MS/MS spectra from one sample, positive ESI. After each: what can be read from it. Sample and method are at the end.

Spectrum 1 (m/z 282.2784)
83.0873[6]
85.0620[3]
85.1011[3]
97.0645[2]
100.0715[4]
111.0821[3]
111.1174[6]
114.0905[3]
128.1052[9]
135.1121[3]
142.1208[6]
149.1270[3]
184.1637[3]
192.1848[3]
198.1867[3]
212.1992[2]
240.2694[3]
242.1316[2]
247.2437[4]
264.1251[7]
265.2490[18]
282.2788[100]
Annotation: Ion C18H36NO+, likely [M+H]+ of C18H35NO; structure open. Observed at 10.3 min.

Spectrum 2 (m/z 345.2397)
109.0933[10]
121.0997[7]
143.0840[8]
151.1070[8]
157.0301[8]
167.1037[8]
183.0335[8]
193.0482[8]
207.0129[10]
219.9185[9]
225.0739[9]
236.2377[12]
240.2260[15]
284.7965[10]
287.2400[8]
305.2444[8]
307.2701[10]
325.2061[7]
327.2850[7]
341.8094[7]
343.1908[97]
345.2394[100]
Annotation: Low-mass fragments fit 143.0840 C11H11+, 121.0997 C9H13+. Formula: undetermined. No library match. Observed at 10.4 min.

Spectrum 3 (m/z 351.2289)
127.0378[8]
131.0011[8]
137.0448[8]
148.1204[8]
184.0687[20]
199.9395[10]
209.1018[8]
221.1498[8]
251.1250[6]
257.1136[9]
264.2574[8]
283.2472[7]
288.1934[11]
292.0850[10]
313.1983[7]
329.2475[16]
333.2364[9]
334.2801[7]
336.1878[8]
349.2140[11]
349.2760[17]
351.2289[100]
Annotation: The ion is C22H32NaO2+. This ion alone may not settle the call. Observed at 10.3 min.

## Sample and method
Organism: Mus musculus
MS platform: maXis
Sample metadata: health: autism spectrum disorder model
Study: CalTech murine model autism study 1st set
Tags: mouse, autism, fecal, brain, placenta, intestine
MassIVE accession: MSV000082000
